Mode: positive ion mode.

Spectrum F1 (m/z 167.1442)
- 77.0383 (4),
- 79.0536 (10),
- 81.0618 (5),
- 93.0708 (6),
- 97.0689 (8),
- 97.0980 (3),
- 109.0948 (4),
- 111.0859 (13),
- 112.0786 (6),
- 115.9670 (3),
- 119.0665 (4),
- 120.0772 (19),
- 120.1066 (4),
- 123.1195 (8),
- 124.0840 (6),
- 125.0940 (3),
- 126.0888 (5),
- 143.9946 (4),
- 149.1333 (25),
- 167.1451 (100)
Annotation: Tentative composition C11H19O+. Retention 514 s.

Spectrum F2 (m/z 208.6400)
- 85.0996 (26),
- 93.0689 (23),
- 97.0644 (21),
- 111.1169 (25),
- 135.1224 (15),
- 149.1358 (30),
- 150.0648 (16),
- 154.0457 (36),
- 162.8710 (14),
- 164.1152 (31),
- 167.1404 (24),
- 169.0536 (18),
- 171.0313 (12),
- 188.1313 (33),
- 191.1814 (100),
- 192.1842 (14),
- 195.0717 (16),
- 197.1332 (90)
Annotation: No confident match or formula. Retention 517 s.

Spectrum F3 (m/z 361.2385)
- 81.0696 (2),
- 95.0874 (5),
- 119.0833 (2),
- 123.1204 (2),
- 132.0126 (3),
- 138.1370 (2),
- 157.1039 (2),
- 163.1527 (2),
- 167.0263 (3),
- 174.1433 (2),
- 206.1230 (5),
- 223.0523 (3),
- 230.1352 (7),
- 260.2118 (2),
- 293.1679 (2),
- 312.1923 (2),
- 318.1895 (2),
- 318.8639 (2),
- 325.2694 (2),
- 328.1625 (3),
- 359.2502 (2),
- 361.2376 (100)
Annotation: Tentative composition C22H33O4+. Retention 542 s.

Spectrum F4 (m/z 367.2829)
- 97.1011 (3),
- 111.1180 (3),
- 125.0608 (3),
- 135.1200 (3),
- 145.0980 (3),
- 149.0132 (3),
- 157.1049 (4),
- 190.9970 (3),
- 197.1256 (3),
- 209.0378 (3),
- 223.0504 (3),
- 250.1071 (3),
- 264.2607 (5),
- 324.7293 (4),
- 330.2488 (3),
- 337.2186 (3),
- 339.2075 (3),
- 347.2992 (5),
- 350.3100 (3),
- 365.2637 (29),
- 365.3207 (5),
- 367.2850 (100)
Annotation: Small ions: 111.1180 C8H15+, 97.1011 C7H13+. Retention 564 s.

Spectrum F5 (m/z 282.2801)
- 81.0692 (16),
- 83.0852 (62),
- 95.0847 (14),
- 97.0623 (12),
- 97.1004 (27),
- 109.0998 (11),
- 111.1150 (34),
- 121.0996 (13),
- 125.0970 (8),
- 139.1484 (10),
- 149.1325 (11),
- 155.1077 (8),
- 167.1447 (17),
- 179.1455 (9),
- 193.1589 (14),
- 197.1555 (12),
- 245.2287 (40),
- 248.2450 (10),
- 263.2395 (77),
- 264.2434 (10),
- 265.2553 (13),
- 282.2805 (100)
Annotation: Ion formula C18H36NO+; adduct and structure open. Retention 589 s.

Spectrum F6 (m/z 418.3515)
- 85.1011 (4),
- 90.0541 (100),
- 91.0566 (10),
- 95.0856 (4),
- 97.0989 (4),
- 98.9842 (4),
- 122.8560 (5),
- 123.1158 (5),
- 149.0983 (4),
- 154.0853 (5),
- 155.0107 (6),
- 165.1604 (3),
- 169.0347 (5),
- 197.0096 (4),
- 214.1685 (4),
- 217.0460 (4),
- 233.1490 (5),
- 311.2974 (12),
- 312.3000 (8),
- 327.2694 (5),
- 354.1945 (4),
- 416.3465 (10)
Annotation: Formula candidates: C23H48NO5+, score 0.15. Small ions: 90.0541 C3H8NO2+. Retention 630 s.

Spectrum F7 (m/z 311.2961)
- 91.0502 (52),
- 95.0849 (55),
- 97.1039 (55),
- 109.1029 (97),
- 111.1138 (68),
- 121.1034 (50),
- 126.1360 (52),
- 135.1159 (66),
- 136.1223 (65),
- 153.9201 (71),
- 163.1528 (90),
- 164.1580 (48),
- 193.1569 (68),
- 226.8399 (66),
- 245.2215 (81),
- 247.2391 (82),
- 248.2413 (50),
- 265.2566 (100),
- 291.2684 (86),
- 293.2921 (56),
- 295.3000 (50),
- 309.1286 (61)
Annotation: Tentative composition C20H39O2+. Retention 645 s.

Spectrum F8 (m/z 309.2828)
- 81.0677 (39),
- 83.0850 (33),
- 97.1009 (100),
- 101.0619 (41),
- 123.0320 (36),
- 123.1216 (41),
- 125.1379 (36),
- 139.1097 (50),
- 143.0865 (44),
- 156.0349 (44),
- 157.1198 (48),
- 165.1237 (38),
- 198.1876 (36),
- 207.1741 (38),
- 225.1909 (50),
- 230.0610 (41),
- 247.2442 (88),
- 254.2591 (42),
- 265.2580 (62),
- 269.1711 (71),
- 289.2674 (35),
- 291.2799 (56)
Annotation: Tentative composition C20H37O2+. Some main peaks are unassigned, so the spectrum may be mixed. Retention 652 s.

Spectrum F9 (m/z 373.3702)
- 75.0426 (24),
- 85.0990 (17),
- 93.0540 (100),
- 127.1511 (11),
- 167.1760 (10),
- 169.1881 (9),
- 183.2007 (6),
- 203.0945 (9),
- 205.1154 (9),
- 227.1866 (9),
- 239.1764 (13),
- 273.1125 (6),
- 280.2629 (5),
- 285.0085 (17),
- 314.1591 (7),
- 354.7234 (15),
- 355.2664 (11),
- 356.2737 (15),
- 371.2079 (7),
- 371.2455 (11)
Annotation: Small ions: 93.0540 C3H9O3+, 75.0426 C3H7O2+. Retention 729 s.

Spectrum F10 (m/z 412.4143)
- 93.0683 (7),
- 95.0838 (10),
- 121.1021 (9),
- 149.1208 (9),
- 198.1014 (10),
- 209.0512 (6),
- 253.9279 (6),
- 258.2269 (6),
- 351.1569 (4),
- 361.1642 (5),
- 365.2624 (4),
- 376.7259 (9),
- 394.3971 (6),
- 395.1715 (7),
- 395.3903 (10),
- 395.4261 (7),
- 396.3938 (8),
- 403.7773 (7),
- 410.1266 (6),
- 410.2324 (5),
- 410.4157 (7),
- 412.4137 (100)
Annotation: Tentative composition C26H54NO2+. This scan alone may not settle the call. Retention 766 s.

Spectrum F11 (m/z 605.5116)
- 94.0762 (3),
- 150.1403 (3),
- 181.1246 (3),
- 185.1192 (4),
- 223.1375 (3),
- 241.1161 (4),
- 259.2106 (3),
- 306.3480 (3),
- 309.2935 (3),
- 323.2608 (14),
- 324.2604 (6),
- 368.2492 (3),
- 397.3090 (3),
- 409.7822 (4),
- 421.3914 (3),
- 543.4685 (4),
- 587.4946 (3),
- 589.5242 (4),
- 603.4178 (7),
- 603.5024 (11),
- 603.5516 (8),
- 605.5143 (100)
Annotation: Tentative composition C38H69O5+. This scan alone may not settle the call. Retention 803 s.

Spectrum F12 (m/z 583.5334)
- 81.0684 (7) C6H9+,
- 121.1025 (6) C9H13+,
- 153.1276 (7) C10H17O+,
- 164.9222 (5),
- 181.1644 (7),
- 264.2725 (12),
- 265.2552 (50) C18H33O+,
- 266.2566 (8),
- 282.2863 (31),
- 283.2673 (100) C18H35O2+,
- 284.2675 (17),
- 285.2747 (6),
- 300.2937 (15),
- 318.2968 (10),
- 496.2362 (5),
- 529.5033 (6) C36H65O2+ (loss of 3 H2O),
- 547.5059 (7) C36H67O3+ (loss of 2 H2O),
- 564.5413 (29),
- 565.5369 (11),
- 566.5134 (5),
- 581.3686 (5),
- 581.4788 (11)
Annotation: Tentative composition C36H71O5+. (p = 0.75). Retention 806 s.

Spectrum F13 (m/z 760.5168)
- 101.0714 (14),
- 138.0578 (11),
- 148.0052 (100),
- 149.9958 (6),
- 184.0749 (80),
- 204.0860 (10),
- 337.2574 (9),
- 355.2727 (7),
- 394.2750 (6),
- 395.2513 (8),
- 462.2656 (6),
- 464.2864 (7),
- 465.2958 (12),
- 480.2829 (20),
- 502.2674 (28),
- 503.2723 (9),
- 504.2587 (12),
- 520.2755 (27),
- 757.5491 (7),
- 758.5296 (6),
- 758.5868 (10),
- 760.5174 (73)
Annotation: Small ions: 101.0714 C4H9N2O+. Retention 880 s.

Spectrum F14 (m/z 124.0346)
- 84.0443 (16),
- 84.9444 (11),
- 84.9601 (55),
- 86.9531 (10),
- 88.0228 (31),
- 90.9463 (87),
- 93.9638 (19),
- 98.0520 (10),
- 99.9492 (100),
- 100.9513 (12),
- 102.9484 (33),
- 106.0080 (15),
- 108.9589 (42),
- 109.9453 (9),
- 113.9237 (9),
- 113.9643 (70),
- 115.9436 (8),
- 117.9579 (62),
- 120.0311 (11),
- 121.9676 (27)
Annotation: Likely inorganic or metal-containing ion. This scan alone may not settle the call. (p = 0.69). Retention 899 s.

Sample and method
Organism or sample type: Mus musculus
Mass spectrometer: maXis
Preparation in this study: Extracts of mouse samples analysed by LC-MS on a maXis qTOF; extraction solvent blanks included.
Model: MUP-uPA
Study: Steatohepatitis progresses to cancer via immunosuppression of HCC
